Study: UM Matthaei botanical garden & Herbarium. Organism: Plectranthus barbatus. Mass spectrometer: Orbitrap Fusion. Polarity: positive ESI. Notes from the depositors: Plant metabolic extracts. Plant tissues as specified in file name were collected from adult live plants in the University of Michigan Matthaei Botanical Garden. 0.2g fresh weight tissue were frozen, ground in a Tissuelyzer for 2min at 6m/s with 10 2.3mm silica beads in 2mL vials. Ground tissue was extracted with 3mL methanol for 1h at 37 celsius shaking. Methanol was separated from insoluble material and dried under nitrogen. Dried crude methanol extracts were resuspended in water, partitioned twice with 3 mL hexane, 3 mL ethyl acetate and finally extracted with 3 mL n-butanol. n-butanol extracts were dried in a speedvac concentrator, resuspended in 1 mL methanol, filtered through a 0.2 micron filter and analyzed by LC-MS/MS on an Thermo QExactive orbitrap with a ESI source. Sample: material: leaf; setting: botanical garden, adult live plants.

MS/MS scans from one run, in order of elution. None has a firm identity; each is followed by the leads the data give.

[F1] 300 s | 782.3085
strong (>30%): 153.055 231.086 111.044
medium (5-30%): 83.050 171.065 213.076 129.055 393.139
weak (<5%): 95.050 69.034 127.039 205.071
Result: Ion C33H52NO20+, likely [M+NH4]+ of C33H48O20; structure open.
Peaks:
- 83.050: C5H7O+
- 111.044: C6H7O2+
- 129.055: C6H9O3+
- 153.055: C8H9O3+
- 171.065: C8H11O4+
- 213.076: C10H13O5+
- 231.086: C10H15O6+
- 393.139: C16H25O11+

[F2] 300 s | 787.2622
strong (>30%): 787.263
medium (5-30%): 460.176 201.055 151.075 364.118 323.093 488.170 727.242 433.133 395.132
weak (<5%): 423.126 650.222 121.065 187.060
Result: Ion C33H48NaO20+, likely [M+Na]+ of C33H48O20; structure open. Another ion of the same compound would help confirm this.
Peaks:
- 121.065: C8H9O+
- 151.075: C9H11O2+
- 187.060: C8H11O5+
- 201.055: C12H9O3+
- 395.132: C17H24NaO9+
- 423.126: C18H24NaO10+
- 433.133: C16H26NaO12+
- 650.222: C31H38O15+•
- 727.242: C31H44NaO18+
- 787.263: C33H48NaO20+ (precursor)

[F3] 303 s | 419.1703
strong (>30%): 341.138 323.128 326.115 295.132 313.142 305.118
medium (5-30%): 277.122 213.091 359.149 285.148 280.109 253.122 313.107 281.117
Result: Ion C22H27O8+, likely [M+H]+ of C22H26O8; structure open. Likely class: Prenol lipids.
Peaks:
- 213.091: C14H13O2+
- 253.122: C17H17O2+
- 277.122: C19H17O2+
- 280.109: C18H16O3+•
- 281.117: C18H17O3+
- 285.148: C18H21O3+
- 305.118: C20H17O3+
- 313.107: C18H17O5+
- 323.128: C20H19O4+
- 326.115: C19H18O5+•
- 341.138: C20H21O5+
- 359.149: C20H23O6+

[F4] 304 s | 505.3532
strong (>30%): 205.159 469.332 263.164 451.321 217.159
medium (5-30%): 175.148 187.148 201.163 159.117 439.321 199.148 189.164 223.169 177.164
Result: Tentatively Arjungenin, CC1(C)CCC2(C(=O)O)CCC3(C)C(=CCC4C5(C)CC(O)C(O)C(C)(CO)C5CCC43C)C2C1O or a related isomer (C30H48O6, [M+H]+).
Peaks:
- 159.117: C12H15+
- 175.148: C13H19+
- 177.164: C13H21+
- 187.148: C14H19+
- 189.164: C14H21+
- 199.148: C15H19+
- 201.163: C15H21+
- 205.159: C14H21O+
- 217.159: C15H21O+
- 223.169: C14H23O2+
- 263.164: C16H23O3+
- 439.321: C29H43O3+
- 451.321: C30H43O3+
- 469.332: C30H45O4+
Ranked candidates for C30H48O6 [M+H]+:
- Myrianthic acid, CC1CCC2(C(=O)O)CCC3(C)C(=CCC4C5(C)CC(O)C(O)C(C)(CO)C5CCC43C)C2C1(C)O (0.08)
- Arjungenin, CC1(C)CCC2(C(=O)O)CCC3(C)C(=CCC4C5(C)CC(O)C(O)C(C)(CO)C5CCC43C)C2C1O (0.05)
- 1,2,3,19-Tetrahydroxyurs-12-en-28-oic acid, CC1CCC2(C(=O)O)CCC3(C)C(=CCC4C5(C)C(O)C(O)C(O)C(C)(C)C5CCC43C)C2C1(C)O (0.04)
- CC1CC(O)C2(C(=O)O)CCC3(C)C(=CCC4C5(C)CC(O)C(O)C(C)(CO)C5CCC43C)C2C1C (0.04)
- none of these (0.79)

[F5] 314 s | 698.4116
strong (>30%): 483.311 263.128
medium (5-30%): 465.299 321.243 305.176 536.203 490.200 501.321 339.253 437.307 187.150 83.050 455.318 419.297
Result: Ion C36H60NO12+, likely [M+NH4]+ of C36H56O12; structure open. Some main peaks are unassigned, so the spectrum may be mixed.

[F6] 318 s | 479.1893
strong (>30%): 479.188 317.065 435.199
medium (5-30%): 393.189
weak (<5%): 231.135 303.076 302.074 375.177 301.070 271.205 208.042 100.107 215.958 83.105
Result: Ion C22H32NaO10+, likely [M+Na]+ of C22H32O10; structure open.
Peaks:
- 231.135: C13H20NaO2+
- 375.177: C19H28NaO6+
- 393.189: C19H30NaO7+
- 435.199: C21H32NaO8+
- 479.188: C22H32NaO10+ (precursor)
Ranked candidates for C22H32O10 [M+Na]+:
- CC1=CC(=O)CC(C)(C)C1C=CC(C)OC1OC(COC(=O)CC(=O)O)C(O)C(O)C1O (in silico) (0.16)
- none of these (0.84)

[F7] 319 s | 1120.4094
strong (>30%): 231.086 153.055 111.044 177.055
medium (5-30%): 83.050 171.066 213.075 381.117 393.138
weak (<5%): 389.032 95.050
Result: Fragments with one fitting formula: 171.066 C8H11O4+, 153.055 C8H9O3+, 111.044 C6H7O2+, 83.050 C5H7O+.

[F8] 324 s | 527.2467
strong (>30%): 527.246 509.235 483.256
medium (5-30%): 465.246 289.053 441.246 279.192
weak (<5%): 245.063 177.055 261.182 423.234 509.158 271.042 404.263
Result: Ion C24H40NaO11+, likely [M+Na]+ of C24H40O11; structure open.
Peaks:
- 177.055: C10H9O3+
- 245.063: C8H14NaO7+
- 261.182: C15H26NaO2+
- 289.053: C9H14NaO9+
- 423.234: C21H36NaO7+
- 441.246: C21H38NaO8+
- 465.246: C23H38NaO8+
- 483.256: C23H40NaO9+
- 509.235: C24H38NaO10+
- 527.246: C24H40NaO11+ (precursor)

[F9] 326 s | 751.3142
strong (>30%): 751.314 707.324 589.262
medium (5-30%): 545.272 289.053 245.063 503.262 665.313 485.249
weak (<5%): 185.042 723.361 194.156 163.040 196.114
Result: Ion C35H52NaO16+, likely [M+Na]+ of C35H52O16; structure open. Likely class: Prenol lipids. Another ion of the same compound would help confirm this.
Peaks:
- 185.042: C6H10NaO5+
- 245.063: C8H14NaO7+
- 289.053: C9H14NaO9+
- 503.262: C26H40NaO8+
- 545.272: C28H42NaO9+
- 589.262: C29H42NaO11+
- 665.313: C32H50NaO13+
- 707.324: C34H52NaO14+
- 751.314: C35H52NaO16+ (precursor)

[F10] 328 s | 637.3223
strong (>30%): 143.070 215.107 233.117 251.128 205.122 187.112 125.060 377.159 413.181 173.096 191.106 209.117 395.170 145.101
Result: Ranked ion formulas (unconfirmed): C33H49O12+ (score 0.75, explains 100%). The first would be C33H48O12 as [M+H]+. If C33H49O12+: fragments: 413.181 C20H29O9+, 395.170 C20H27O8+, 377.159 C20H25O7+, 251.128 C14H19O4+, 233.117 C14H17O3+, 215.107 C14H15O2+, 209.117 C12H17O3+, 205.122 C13H17O2+, 191.106 C12H15O2+, 187.112 C13H15O+, 173.096 C12H13O+, 145.101 C11H13+, 143.070 C7H11O3+, 125.060 C7H9O2+.

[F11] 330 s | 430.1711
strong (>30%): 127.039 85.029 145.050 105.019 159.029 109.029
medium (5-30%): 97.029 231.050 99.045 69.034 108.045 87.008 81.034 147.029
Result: Tentatively C=CCc1ccc(OC2OC(COC(=O)CC(=O)O)C(O)C(O)C2O)c(OC)c1 or a related isomer (C19H24O10, [M+NH4]+).
Peaks:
- 69.034: C4H5O+
- 81.034: C5H5O+
- 85.029: C4H5O2+
- 87.008: C3H3O3+
- 97.029: C5H5O2+
- 99.045: C5H7O2+
- 105.019: C3H5O4+
- 109.029: C6H5O2+
- 127.039: C6H7O3+
- 145.050: C6H9O4+
- 147.029: C5H7O5+
- 159.029: C6H7O5+
- 231.050: C9H11O7+
Ranked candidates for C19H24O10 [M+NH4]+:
- C=CCc1ccc(OC2OC(COC(=O)CC(=O)O)C(O)C(O)C2O)c(OC)c1 (0.26)
- none of these (0.74)

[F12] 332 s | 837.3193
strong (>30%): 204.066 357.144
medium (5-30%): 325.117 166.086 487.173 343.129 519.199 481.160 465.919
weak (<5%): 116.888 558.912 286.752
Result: Ion C41H49N4O15+, likely [M+H]+ of C41H48N4O15; structure open.
Peaks:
- 166.086: C9H12NO2+
- 204.066: C11H10NO3+
- 325.117: C15H19NO7+•
- 343.129: C18H19N2O5+
- 357.144: C19H21N2O5+
- 481.160: C25H25N2O8+
- 487.173: C24H27N2O9+
- 519.199: C25H31N2O10+

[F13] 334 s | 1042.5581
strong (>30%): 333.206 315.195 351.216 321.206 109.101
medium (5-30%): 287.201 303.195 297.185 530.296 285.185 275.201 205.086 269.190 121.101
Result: Best ion formula, uncertain: C52H84NO20+.
Peaks:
- 109.101: C8H13+
- 121.101: C9H13+
- 205.086: C12H13O3+
- 269.190: C19H25O+
- 275.201: C18H27O2+
- 285.185: C19H25O2+
- 287.201: C19H27O2+
- 297.185: C20H25O2+
- 303.195: C19H27O3+
- 315.195: C20H27O3+
- 321.206: C19H29O4+
- 333.206: C20H29O4+
- 351.216: C20H31O5+

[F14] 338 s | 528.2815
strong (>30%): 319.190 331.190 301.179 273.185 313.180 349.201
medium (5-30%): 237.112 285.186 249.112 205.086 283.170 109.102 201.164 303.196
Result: Ion C26H42NO10+, likely [M+NH4]+ of C26H38O10; structure open.
Peaks:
- 109.102: C8H13+
- 201.164: C15H21+
- 205.086: C12H13O3+
- 237.112: C13H17O4+
- 249.112: C14H17O4+
- 273.185: C18H25O2+
- 283.170: C19H23O2+
- 285.186: C19H25O2+
- 301.179: C19H25O3+
- 303.196: C19H27O3+
- 319.190: C19H27O4+
- 331.190: C20H27O4+
- 349.201: C20H29O5+

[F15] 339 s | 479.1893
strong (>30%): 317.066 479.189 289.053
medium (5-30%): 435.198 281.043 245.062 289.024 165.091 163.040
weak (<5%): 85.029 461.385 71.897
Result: Best ion formula, uncertain: C22H32NaO10+. This scan alone may not settle the call.

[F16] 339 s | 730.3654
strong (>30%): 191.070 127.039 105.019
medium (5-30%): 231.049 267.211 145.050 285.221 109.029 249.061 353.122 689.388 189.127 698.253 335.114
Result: Best ion formula, uncertain: C35H56NO15+.
Peaks:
- 105.019: C3H5O4+
- 109.029: C6H5O2+
- 127.039: C6H7O3+
- 145.050: C6H9O4+
- 189.127: C13H17O+
- 191.070: C11H11O3+
- 231.049: C9H11O7+
- 249.061: C9H13O8+
- 267.211: C20H27+
- 285.221: C20H29O+
- 335.114: C17H19O7+
- 353.122: C17H21O8+

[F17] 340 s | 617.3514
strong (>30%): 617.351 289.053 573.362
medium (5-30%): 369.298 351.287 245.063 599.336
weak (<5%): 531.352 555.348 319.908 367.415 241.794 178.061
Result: Ion C29H54NaO12+, likely [M+Na]+ of C29H54O12; structure open.
Peaks:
- 245.063: C8H14NaO7+
- 289.053: C9H14NaO9+
- 351.287: C20H40NaO3+
- 369.298: C20H42NaO4+
- 531.352: C26H52NaO9+
- 573.362: C28H54NaO10+
- 617.351: C29H54NaO12+ (precursor)

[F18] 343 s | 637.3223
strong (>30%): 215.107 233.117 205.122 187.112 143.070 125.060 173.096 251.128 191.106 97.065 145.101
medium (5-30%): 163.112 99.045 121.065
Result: Best ion formula, uncertain: C33H49O12+. Another ion of the same compound would help confirm this.
Peaks:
- 97.065: C6H9O+
- 99.045: C5H7O2+
- 121.065: C8H9O+
- 125.060: C7H9O2+
- 143.070: C7H11O3+
- 145.101: C11H13+
- 163.112: C11H15O+
- 173.096: C12H13O+
- 187.112: C13H15O+
- 191.106: C12H15O2+
- 205.122: C13H17O2+
- 215.107: C14H15O2+
- 233.117: C14H17O3+
- 251.128: C14H19O4+

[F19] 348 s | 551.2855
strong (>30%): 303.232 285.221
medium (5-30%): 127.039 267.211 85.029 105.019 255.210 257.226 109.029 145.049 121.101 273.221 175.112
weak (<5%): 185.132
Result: Ion C29H43O10+, likely [M+H]+ of C29H42O10; structure open. Likely class: Prenol lipids.
Peaks:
- 85.029: C4H5O2+
- 105.019: C3H5O4+
- 109.029: C6H5O2+
- 121.101: C9H13+
- 127.039: C6H7O3+
- 145.049: C6H9O4+
- 175.112: C12H15O+
- 185.132: C14H17+
- 255.210: C19H27+
- 257.226: C19H29+
- 267.211: C20H27+
- 273.221: C19H29O+
- 285.221: C20H29O+
- 303.232: C20H31O2+

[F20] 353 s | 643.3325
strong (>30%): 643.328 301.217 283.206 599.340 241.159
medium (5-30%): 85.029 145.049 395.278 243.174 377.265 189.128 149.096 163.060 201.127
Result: Fragments with one fitting formula: 163.060 C6H11O5+, 149.096 C10H13O+, 85.029 C4H5O2+. Commonly read as 163.060 (hexose oxonium), though other structures fit.

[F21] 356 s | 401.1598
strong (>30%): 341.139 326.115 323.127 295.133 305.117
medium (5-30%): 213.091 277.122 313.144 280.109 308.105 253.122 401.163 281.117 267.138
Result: Ion C22H25O7+, likely [M+H]+ of C22H24O7; structure open. Likely class: Prenol lipids.
Peaks:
- 213.091: C14H13O2+
- 253.122: C17H17O2+
- 267.138: C18H19O2+
- 277.122: C19H17O2+
- 280.109: C18H16O3+•
- 281.117: C18H17O3+
- 295.133: C19H19O3+
- 305.117: C20H17O3+
- 308.105: C19H16O4+•
- 313.144: C19H21O4+
- 323.127: C20H19O4+
- 326.115: C19H18O5+•
- 341.139: C20H21O5+
- 401.163: C22H25O7+ (precursor)

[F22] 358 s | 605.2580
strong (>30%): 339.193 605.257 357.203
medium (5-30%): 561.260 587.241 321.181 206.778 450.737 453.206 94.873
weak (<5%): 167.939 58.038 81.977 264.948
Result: Best ion formula, uncertain: C29H42NaO12+. Another ion of the same compound would help confirm this.
Peaks:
- 339.193: C20H28NaO3+
- 357.203: C20H30NaO4+
- 605.257: C29H42NaO12+ (precursor)

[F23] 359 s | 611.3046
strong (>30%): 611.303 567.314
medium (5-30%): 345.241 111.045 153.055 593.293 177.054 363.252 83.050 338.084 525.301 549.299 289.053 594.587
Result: Best ion formula, uncertain: C29H48NaO12+.
Peaks:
- 83.050: C5H7O+
- 111.045: C6H7O2+
- 153.055: C8H9O3+
- 177.054: C10H9O3+
- 289.053: C9H14NaO9+
- 338.084: C12H18O11+•
- 345.241: C20H34NaO3+
- 363.252: C20H36NaO4+
- 567.314: C28H48NaO10+
- 593.293: C29H46NaO11+
- 611.303: C29H48NaO12+ (precursor)

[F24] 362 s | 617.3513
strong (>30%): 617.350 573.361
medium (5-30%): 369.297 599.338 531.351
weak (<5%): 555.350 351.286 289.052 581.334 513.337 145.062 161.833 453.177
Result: Ion C29H54NaO12+, likely [M+Na]+ of C29H54O12; structure open.
Peaks:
- 289.052: C9H14NaO9+
- 351.286: C20H40NaO3+
- 369.297: C20H42NaO4+
- 531.351: C26H52NaO9+
- 555.350: C28H52NaO9+
- 573.361: C28H54NaO10+
- 617.350: C29H54NaO12+ (precursor)

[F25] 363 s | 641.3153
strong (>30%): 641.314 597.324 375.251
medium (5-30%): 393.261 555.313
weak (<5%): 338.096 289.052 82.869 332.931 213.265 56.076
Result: Ion C30H50NaO13+, likely [M+Na]+ of C30H50O13; structure open.
Peaks:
- 375.251: C21H36NaO4+
- 393.261: C21H38NaO5+
- 555.313: C27H48NaO10+
- 597.324: C29H50NaO11+
- 641.314: C30H50NaO13+ (precursor)

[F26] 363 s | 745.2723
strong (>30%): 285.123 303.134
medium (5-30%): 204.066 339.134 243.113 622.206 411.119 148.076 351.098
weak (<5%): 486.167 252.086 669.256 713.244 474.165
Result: Ion C38H41N4O12+, likely [M+H]+ of C38H40N4O12; structure open. Likely class: Tetrapyrroles and derivatives.
Peaks:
- 148.076: C9H10NO+
- 204.066: C11H10NO3+
- 243.113: C14H15N2O2+
- 285.123: C16H17N2O3+
- 303.134: C16H19N2O4+
- 339.134: C19H19N2O4+
- 351.098: C19H15N2O5+
- 411.119: C21H19N2O7+
- 486.167: C27H24N3O6+
- 669.256: C36H37N4O9+
- 713.244: C37H37N4O11+
Ranked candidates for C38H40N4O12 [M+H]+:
- COC(=O)C1C(=O)c2c([nH]c(Cc3[nH]c(C=O)c(C)c3CCOC(=O)CC(=O)O)c2C)C1c1[nH]c(C=C2NC(=O)C(C3CO3)=C2C)c(C)c1CCC(=O)O (in silico) (0.19)
- none of these (0.81)

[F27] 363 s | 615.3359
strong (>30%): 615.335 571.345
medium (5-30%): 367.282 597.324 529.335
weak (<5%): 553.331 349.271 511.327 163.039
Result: Ion C29H52NaO12+, likely [M+Na]+ of C29H52O12; structure open.
Peaks:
- 349.271: C20H38NaO3+
- 367.282: C20H40NaO4+
- 529.335: C26H50NaO9+
- 571.345: C28H52NaO10+
- 597.324: C29H50NaO11+
- 615.335: C29H52NaO12+ (precursor)

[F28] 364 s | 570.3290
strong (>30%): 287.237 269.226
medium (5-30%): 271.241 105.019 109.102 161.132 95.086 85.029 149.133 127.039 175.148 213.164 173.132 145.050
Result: Best ion formula, uncertain: C29H48NO10+. Another ion of the same compound would help confirm this.
Peaks:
- 85.029: C4H5O2+
- 95.086: C7H11+
- 105.019: C3H5O4+
- 109.102: C8H13+
- 127.039: C6H7O3+
- 145.050: C6H9O4+
- 149.133: C11H17+
- 161.132: C12H17+
- 173.132: C13H17+
- 175.148: C13H19+
- 213.164: C16H21+
- 269.226: C20H29+
- 287.237: C20H31O+

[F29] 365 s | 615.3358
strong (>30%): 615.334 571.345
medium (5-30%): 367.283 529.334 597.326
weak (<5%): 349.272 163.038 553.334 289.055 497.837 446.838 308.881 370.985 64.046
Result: Ion C29H52NaO12+, likely [M+Na]+ of C29H52O12; structure open.
Peaks:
- 163.038: C9H7O3+
- 289.055: C11H13O9+
- 349.272: C20H38NaO3+
- 367.283: C20H40NaO4+
- 529.334: C26H50NaO9+
- 553.334: C28H50NaO9+
- 571.345: C28H52NaO10+
- 597.326: C29H50NaO11+
- 615.334: C29H52NaO12+ (precursor)
